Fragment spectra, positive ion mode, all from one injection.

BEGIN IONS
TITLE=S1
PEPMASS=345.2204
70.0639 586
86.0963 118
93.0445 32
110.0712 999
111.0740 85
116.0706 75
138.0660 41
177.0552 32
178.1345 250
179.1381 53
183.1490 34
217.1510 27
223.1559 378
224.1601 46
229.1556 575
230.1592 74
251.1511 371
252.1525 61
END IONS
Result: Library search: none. Formula: undetermined. By mass alone: 116.0706 C5H10NO2+, 110.0712 C5H8N3+, 86.0963 C5H12N+. Possible markers: 110.0712 (histidine immonium). RT 5.9 min.

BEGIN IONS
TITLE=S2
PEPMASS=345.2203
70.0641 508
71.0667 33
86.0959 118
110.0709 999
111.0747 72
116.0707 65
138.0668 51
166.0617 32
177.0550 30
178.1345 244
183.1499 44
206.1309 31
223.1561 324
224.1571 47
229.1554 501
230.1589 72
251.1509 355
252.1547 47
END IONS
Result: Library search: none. Formula: undetermined. By mass alone: 116.0707 C5H10NO2+, 110.0709 C5H8N3+, 86.0959 C5H12N+. Possible markers: 110.0709 (histidine immonium). RT 6.0 min.

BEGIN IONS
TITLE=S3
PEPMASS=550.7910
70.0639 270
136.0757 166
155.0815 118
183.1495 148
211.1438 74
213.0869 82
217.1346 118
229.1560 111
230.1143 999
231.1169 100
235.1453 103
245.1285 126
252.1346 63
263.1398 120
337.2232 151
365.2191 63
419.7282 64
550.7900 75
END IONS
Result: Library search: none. Formula: undetermined. By mass alone: 155.0815 C7H11N2O2+, 136.0757 C8H10NO+. Possible markers: 136.0757 (tyrosine immonium). RT 6.2 min.

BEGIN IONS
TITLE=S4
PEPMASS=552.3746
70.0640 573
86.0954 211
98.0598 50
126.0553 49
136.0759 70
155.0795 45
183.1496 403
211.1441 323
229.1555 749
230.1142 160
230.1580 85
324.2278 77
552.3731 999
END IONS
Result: Ion C28H50N5O6+, likely [M+H]+ of C28H49N5O6; structure open. RT 6.4 min.

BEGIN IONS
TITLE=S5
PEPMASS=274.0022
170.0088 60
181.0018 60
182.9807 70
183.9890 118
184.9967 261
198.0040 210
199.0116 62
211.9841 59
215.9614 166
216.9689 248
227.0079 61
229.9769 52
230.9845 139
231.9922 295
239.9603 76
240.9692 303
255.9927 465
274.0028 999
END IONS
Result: Likely 7-hydroxy-5,8-bis(methylsulanyl)-4H-1,4-benzothiazin-3-one, CSc1cc(O)c(SC)c2c1NC(=O)CS2 (C10H11NO2S3, [M+H]+). Likely class: Benzothiazines. Confidence 0.84. RT 6.6 min.
Possible structures for C10H11NO2S3 [M+H]+ (probability): 7-hydroxy-5,8-bis(methylsulanyl)-4H-1,4-benzothiazin-3-one, CSc1cc(O)c(SC)c2c1NC(=O)CS2: 0.84; something else: 0.16

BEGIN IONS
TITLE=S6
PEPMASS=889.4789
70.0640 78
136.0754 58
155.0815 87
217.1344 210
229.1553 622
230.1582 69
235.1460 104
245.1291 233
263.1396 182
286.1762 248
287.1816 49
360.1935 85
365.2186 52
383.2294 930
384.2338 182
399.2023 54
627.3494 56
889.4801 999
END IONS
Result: Tentatively CCC(C)C(NC(=O)C1CCCN1C(=O)CNC(=O)C1CCCN1C(=O)C(Cc1ccccc1)NC(=O)C1CCCN1C(=O)C(Cc1ccc(O)cc1)NC(=O)C(N)C(C)C)C(=O)O or a related isomer (C46H64N8O10, [M+H]+). Likely class: Carboxylic acids and derivatives. Confidence 0.51. RT 6.6 min.
Possible structures for C46H64N8O10 [M+H]+ (probability): CCC(C)C(NC(=O)C1CCCN1C(=O)CNC(=O)C1CCCN1C(=O)C(Cc1ccccc1)NC(=O)C1CCCN1C(=O)C(Cc1ccc(O)cc1)NC(=O)C(N)C(C)C)C(=O)O: 0.38; something else: 0.62

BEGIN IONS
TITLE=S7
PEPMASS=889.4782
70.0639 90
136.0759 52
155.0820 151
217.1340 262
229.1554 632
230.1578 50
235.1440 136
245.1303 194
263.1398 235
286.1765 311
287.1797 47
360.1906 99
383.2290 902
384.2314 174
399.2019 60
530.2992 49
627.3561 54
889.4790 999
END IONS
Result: Tentatively CCC(C)C(NC(=O)C1CCCN1C(=O)CNC(=O)C1CCCN1C(=O)C(Cc1ccccc1)NC(=O)C1CCCN1C(=O)C(Cc1ccc(O)cc1)NC(=O)C(N)C(C)C)C(=O)O or a related isomer (C46H64N8O10, [M+H]+). Likely class: Carboxylic acids and derivatives. Confidence 0.51. RT 6.7 min.
Possible structures for C46H64N8O10 [M+H]+ (probability): CCC(C)C(NC(=O)C1CCCN1C(=O)CNC(=O)C1CCCN1C(=O)C(Cc1ccccc1)NC(=O)C1CCCN1C(=O)C(Cc1ccc(O)cc1)NC(=O)C(N)C(C)C)C(=O)O: 0.38; something else: 0.62

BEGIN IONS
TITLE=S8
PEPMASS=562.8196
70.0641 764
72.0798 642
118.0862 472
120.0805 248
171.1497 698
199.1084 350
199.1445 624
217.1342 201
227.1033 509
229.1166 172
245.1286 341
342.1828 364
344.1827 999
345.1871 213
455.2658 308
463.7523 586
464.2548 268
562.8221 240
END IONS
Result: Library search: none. Formula: undetermined. By mass alone: 120.0805 C8H10N+, 118.0862 C5H12NO2+. Possible markers: 120.0805 (phenylalanine immonium). RT 6.7 min.

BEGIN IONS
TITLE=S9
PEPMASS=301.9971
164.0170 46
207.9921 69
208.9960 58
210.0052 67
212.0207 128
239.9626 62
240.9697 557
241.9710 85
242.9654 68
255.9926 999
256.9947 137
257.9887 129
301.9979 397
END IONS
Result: Reads as metal adduct ion. Confidence 0.57. RT 6.7 min.

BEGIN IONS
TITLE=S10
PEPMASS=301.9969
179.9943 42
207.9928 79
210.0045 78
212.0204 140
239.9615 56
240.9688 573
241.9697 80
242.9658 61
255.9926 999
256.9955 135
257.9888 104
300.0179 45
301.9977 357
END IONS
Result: Reads as metal adduct ion. Confidence 0.57. RT 6.7 min.

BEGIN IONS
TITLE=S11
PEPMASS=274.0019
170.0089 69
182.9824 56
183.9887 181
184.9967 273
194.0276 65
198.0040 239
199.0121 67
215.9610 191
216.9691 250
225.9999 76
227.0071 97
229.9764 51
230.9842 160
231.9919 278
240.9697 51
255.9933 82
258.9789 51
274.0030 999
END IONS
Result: Likely 7-hydroxy-5,8-bis(methylsulanyl)-4H-1,4-benzothiazin-3-one, CSc1cc(O)c(SC)c2c1NC(=O)CS2 (C10H11NO2S3, [M+H]+). Confidence 0.71. RT 6.8 min.
Possible structures for C10H11NO2S3 [M+H]+ (probability): 7-hydroxy-5,8-bis(methylsulanyl)-4H-1,4-benzothiazin-3-one, CSc1cc(O)c(SC)c2c1NC(=O)CS2: 0.71; something else: 0.29

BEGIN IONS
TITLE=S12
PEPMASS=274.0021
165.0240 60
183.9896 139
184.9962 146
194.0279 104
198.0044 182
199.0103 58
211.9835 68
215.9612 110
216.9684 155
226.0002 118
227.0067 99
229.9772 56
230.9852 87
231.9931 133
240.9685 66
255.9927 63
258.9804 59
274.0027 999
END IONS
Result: Likely 7-hydroxy-5,8-bis(methylsulanyl)-4H-1,4-benzothiazin-3-one, CSc1cc(O)c(SC)c2c1NC(=O)CS2 (C10H11NO2S3, [M+H]+). Confidence 0.71. RT 6.9 min.
Possible structures for C10H11NO2S3 [M+H]+ (probability): 7-hydroxy-5,8-bis(methylsulanyl)-4H-1,4-benzothiazin-3-one, CSc1cc(O)c(SC)c2c1NC(=O)CS2: 0.71; something else: 0.29

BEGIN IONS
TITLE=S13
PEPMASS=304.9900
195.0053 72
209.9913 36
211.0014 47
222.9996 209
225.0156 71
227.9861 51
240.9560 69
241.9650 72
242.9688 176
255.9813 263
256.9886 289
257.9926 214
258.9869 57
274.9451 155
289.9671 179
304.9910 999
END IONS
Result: Reads as inorganic or metal-containing ion. Confidence 0.80. RT 6.9 min.

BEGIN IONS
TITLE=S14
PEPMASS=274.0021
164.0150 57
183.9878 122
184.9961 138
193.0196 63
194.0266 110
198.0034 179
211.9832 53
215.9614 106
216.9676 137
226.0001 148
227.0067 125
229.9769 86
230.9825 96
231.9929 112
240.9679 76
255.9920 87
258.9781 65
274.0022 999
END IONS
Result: Likely 7-hydroxy-5,8-bis(methylsulanyl)-4H-1,4-benzothiazin-3-one, CSc1cc(O)c(SC)c2c1NC(=O)CS2 (C10H11NO2S3, [M+H]+). Confidence 0.71. RT 6.9 min.
Possible structures for C10H11NO2S3 [M+H]+ (probability): 7-hydroxy-5,8-bis(methylsulanyl)-4H-1,4-benzothiazin-3-one, CSc1cc(O)c(SC)c2c1NC(=O)CS2: 0.71; something else: 0.29

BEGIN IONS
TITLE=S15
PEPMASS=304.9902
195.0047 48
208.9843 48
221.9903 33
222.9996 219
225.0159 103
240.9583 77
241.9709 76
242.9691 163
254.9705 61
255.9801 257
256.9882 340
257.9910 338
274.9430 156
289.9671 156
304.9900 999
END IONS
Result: Reads as inorganic or metal-containing ion. Confidence 0.80. RT 6.9 min.

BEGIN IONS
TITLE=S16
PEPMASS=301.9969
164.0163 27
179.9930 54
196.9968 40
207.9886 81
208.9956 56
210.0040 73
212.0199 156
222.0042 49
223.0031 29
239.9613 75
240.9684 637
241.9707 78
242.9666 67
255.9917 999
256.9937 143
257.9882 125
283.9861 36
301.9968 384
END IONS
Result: Reads as metal adduct ion. Confidence 0.57. RT 6.9 min.

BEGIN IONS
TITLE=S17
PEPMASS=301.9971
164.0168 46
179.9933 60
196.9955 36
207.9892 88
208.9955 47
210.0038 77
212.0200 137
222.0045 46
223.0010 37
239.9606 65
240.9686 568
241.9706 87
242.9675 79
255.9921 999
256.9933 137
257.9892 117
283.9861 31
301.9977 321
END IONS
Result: Reads as metal adduct ion. Confidence 0.57. RT 6.9 min.

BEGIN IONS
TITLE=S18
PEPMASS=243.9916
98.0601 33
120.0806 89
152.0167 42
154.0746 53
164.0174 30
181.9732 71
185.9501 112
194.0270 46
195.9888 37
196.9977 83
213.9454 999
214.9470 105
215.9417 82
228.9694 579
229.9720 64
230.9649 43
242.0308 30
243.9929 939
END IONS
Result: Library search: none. Tentative formulas, best first: C10H8Cl2NO2+, score 0.40. RT 7.4 min.

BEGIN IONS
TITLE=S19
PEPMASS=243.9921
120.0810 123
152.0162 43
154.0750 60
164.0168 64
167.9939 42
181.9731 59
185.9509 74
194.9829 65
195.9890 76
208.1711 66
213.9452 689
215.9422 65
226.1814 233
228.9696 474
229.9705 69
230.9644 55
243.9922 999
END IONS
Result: Ion C9H10NOS3+, likely [M+H]+ of C9H9NOS3; structure open. Likely class: Benzothiazoles. A better scan would help confirm this. Confidence 0.91. RT 7.6 min.

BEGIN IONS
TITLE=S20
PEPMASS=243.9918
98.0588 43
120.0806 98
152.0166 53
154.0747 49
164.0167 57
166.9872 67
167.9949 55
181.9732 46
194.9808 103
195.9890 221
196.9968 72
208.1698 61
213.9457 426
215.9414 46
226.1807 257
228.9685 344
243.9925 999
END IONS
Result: Ion C9H10NOS3+, likely [M+H]+ of C9H9NOS3; structure open. RT 7.7 min.

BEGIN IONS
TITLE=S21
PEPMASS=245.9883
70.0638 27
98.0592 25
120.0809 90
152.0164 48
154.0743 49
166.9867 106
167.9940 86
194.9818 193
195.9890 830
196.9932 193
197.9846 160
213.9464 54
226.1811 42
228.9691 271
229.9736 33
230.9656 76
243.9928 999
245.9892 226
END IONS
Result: Best ion formula, uncertain: C9H10NOS3+. What was isolated is the M+2 isotope of that ion. Confidence 0.65. RT 7.7 min.

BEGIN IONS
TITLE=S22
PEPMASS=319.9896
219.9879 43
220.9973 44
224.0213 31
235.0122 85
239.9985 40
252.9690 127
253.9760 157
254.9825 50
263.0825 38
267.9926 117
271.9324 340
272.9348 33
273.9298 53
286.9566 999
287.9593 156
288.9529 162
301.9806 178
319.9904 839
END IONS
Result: Reads as inorganic or metal-containing ion. Confidence 0.80. RT 8.3 min.

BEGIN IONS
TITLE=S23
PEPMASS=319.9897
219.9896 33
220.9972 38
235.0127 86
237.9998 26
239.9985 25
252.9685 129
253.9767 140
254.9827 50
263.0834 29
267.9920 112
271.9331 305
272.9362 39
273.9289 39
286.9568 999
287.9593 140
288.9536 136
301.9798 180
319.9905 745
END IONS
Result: Reads as inorganic or metal-containing ion. Confidence 0.80. RT 8.3 min.

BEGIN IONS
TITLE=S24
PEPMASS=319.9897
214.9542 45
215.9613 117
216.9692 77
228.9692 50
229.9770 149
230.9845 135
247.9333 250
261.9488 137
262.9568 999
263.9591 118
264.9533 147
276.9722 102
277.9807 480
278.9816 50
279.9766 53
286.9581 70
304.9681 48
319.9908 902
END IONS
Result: Reads as inorganic or metal-containing ion. Confidence 0.80. RT 8.5 min.

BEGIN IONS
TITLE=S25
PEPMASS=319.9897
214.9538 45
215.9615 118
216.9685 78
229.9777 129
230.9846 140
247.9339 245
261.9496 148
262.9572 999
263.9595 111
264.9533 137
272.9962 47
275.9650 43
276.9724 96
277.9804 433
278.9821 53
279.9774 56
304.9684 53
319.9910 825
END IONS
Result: Reads as inorganic or metal-containing ion. Confidence 0.80. RT 8.6 min.

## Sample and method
Source: Burkholderia
Instrument: impact
Time: 48 h
Extract: ethyl acetate
Strain: Burkholderia cenocepacia J2315
Medium: LB
Project: Burkholderia trimethoprim LB
